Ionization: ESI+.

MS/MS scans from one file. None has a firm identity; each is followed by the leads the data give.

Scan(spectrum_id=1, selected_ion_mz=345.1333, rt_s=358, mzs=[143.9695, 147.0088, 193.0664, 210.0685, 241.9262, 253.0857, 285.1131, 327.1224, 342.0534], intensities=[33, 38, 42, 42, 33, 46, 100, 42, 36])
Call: Tentative composition C19H21O6+. (p = 0.89).
Peak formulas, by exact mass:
- 143.9695 C4O6+•
- 210.0685 C14H10O2+•
- 253.0857 C16H13O3+
- 285.1131 C17H17O4+
- 327.1224 C19H19O5+

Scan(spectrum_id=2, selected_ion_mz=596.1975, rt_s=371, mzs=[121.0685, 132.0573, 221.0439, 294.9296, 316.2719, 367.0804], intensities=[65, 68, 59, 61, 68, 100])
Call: Composition C27H34NO14+; not identified further. This scan alone may not settle the call. Some main peaks are unassigned, so the spectrum may be mixed.

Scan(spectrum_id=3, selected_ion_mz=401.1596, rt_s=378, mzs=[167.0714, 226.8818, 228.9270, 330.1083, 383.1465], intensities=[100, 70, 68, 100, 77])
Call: Tentative composition C22H25O7+.

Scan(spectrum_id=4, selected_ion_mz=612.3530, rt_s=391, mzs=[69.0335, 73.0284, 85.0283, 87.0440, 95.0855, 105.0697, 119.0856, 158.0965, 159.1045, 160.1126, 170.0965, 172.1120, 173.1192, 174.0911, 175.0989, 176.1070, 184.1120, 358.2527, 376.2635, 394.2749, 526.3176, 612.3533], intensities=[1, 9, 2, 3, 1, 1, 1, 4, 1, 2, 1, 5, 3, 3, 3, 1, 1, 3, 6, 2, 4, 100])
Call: Candidate ion formulas, none certain: C35H50NO8+, score 0.79. Under C35H50NO8+: main product ions: 526.3176 C31H44NO6+, 394.2749 C26H36NO2+, 376.2635 C26H34NO+, 358.2527 C26H32N+, 184.1120 C13H14N+, 176.1070 C11H14NO+, 174.0911 C11H12NO+, 172.1120 C12H14N+, 170.0965 C12H12N+, 160.1126 C11H14N+, 158.0965 C11H12N+, 119.0856 C9H11+, 105.0697 C8H9+, 95.0855 C7H11+, 87.0440 C4H7O2+, 85.0283 C4H5O2+, 73.0284 C3H5O2+, 69.0335 C4H5O+. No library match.

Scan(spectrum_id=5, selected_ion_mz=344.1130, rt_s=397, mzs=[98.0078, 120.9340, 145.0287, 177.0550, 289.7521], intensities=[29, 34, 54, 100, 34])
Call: Tentative composition C18H18NO6+. Likely class: Cinnamic acids and derivatives. (p = 0.80).
Peak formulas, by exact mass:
- 145.0287 C9H5O2+
- 177.0550 C10H9O3+

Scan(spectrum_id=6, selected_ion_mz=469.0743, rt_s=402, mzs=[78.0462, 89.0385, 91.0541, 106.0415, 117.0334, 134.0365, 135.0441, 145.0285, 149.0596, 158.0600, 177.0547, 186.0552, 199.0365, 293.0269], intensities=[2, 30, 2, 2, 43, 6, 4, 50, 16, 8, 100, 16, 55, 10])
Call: Tentative composition C21H18NaO11+. Another ion of the same compound would help confirm this. (p = 0.89).
Peak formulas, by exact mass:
- 89.0385 C7H5+
- 117.0334 C8H5O+
- 145.0285 C9H5O2+
- 149.0596 C9H9O2+
- 177.0547 C10H9O3+
- 199.0365 C10H8NaO3+
- 293.0269 C11H10NaO8+

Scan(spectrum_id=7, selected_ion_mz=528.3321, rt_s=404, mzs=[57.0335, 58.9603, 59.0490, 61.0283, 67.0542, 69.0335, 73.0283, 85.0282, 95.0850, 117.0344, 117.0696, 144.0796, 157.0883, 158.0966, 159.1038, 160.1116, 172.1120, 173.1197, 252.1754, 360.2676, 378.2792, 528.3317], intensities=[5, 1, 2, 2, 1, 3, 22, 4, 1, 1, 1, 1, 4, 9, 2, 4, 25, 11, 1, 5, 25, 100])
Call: Candidate ion formulas, none certain: C31H46NO6+, score 0.88. Under C31H46NO6+: peaks explained: 378.2792 C26H36NO+, 360.2676 C26H34N+, 172.1120 C12H14N+, 160.1116 C11H14N+, 158.0966 C11H12N+, 85.0282 C4H5O2+, 73.0283 C3H5O2+, 69.0335 C4H5O+, 61.0283 C2H5O2+, 59.0490 C3H7O+, 57.0335 C3H5O+. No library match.

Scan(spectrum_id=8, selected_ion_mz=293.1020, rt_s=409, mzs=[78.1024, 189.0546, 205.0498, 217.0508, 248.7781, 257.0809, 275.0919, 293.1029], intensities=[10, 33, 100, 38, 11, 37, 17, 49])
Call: Ion C15H17O6+, likely [M+H]+ of C15H16O6; structure open. (p = 0.82).
Structure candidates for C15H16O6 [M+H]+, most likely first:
- Cc1cc(=O)c2c(O)c3c(cc2o1)OC(C(C)(O)CO)C3 (12%)
- other (88%)
Peak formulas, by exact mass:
- 189.0546 C11H9O3+
- 205.0498 C11H9O4+
- 257.0809 C15H13O4+
- 275.0919 C15H15O5+
- 293.1029 C15H17O6+ precursor

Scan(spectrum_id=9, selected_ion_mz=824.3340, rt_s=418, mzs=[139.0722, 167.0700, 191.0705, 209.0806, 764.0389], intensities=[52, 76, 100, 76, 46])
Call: Ion C39H54NO18+, likely [M+NH4]+ of C39H50O18; structure open. Likely class: Lignan glycosides. This scan alone may not settle the call. (p = 0.87).
Peak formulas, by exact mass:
- 167.0700 C9H11O3+
- 191.0705 C11H11O3+
- 209.0806 C11H13O4+

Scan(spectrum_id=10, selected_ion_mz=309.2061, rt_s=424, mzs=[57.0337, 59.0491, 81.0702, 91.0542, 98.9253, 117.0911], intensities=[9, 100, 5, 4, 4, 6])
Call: Tentative composition C18H29O4+. This spectrum alone may not be enough to confirm it. (p = 0.78).
Peak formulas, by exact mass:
- 57.0337 C3H5O+
- 59.0491 C3H7O+
- 81.0702 C6H9+
- 91.0542 C7H7+
- 117.0911 C6H13O2+

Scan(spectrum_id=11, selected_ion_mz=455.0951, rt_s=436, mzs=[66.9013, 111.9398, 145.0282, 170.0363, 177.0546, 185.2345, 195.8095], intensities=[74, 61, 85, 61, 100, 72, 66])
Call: Composition C21H20NaO10+; not identified further. This scan alone may not settle the call. Some main peaks are unassigned, so the spectrum may be mixed.

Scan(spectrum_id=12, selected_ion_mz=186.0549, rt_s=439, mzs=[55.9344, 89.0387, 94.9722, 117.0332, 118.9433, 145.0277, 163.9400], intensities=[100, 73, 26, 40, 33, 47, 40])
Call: Tentative composition C11H8NO2+. This spectrum alone may not be enough to confirm it. Some main peaks are unassigned, so the spectrum may be mixed.

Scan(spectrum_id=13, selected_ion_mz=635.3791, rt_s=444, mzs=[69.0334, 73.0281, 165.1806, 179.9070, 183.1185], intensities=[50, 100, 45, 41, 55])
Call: Tentative composition C35H55O10+. (p = 0.81).
Peak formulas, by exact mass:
- 69.0334 C4H5O+
- 73.0281 C3H5O2+

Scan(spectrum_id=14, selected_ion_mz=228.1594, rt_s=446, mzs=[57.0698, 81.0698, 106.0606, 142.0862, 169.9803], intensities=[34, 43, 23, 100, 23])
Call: Ion C12H22NO3+, likely [M+H]+ of C12H21NO3; structure open. (p = 0.75).
Peak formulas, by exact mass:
- 57.0698 C4H9+
- 81.0698 C6H9+
- 142.0862 C7H12NO2+

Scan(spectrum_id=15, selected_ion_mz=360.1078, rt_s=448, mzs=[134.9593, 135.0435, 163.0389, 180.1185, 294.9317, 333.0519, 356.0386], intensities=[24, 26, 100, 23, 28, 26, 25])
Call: Tentative composition C18H18NO7+. (p = 0.56).
Peak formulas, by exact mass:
- 135.0435 C8H7O2+
- 163.0389 C9H7O3+

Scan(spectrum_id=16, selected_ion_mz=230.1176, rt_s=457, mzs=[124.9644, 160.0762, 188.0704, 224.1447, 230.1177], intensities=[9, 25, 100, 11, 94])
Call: Ion C14H16NO2+, likely [M+H]+ of C14H15NO2; structure open. (p = 0.85).
Peak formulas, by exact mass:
- 160.0762 C10H10NO+
- 188.0704 C11H10NO2+
- 230.1177 C14H16NO2+ precursor

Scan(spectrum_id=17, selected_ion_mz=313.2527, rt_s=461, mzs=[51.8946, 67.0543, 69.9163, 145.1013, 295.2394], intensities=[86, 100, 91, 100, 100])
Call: Composition C22H33O+; not identified further. This scan alone may not settle the call.

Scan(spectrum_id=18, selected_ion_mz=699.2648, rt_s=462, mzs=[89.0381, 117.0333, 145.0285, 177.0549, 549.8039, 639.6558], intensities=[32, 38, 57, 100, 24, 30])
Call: Ion C36H43O14+, likely [M+H]+ of C36H42O14; structure open. (p = 0.72).
Peak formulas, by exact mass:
- 89.0381 C7H5+
- 117.0333 C8H5O+
- 145.0285 C9H5O2+
- 177.0549 C10H9O3+

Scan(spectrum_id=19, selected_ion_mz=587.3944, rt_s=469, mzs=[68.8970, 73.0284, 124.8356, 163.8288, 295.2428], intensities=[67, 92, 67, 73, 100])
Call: Tentative composition C35H55O7+. Some main peaks are unassigned, so the spectrum may be mixed.

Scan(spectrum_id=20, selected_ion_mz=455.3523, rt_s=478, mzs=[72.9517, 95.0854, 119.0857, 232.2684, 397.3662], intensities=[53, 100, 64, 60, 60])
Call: Tentative composition C30H47O3+. Some main peaks are unassigned, so the spectrum may be mixed.
